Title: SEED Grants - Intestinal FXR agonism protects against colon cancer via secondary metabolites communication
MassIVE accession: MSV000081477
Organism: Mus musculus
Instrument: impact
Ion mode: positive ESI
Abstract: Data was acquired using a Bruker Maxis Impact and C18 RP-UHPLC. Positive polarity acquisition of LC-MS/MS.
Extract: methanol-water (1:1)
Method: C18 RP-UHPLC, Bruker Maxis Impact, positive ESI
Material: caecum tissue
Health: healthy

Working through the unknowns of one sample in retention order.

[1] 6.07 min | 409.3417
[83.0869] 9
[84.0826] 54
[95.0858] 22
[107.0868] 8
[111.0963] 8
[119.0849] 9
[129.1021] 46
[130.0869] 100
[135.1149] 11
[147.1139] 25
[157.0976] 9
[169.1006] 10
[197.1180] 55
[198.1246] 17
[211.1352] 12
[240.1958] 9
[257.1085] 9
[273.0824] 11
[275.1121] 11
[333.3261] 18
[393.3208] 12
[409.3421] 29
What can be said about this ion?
Tentatively the lipid FA 18:2 amide of lysine (C24H44N2O3, [M+H]+).
Annotated peaks: 95.0858: C7H11+; 119.0849: C9H11+; 129.1021: C6H13N2O+; 130.0869: C6H12NO2+; 147.1139: C6H15N2O2+; 157.0976: C7H13N2O2+; 169.1006: C13H13+; 197.1180: C11H17O3+; 211.1352: C15H17N+•; 240.1958: C14H26NO2+; 333.3261: C22H41N2+ (loss of C2H4O3); 409.3421: C24H45N2O3+ (precursor)

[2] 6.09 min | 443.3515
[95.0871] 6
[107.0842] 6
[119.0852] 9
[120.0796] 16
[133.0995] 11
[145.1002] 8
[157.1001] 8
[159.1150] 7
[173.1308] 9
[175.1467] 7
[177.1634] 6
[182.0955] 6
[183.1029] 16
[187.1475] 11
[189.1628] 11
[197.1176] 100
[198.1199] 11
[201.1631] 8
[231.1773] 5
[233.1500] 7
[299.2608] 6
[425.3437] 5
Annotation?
Tentative formulas, best first: C29H47O3+, score 0.89. Assuming C29H47O3+: fragments: 201.1631 C15H21+, 197.1176 C11H17O3+, 187.1475 C14H19+, 177.1634 C13H21+, 119.0852 C9H11+.

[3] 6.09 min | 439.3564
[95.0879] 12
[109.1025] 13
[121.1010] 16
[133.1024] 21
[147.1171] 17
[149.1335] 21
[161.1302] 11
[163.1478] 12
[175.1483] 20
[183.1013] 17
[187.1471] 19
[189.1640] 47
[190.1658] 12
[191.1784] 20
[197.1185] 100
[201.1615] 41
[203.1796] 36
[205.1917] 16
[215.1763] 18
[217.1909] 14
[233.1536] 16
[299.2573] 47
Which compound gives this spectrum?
Best ion formula, uncertain: C30H47O2+. Much of the strong signal is not assigned to this ion.
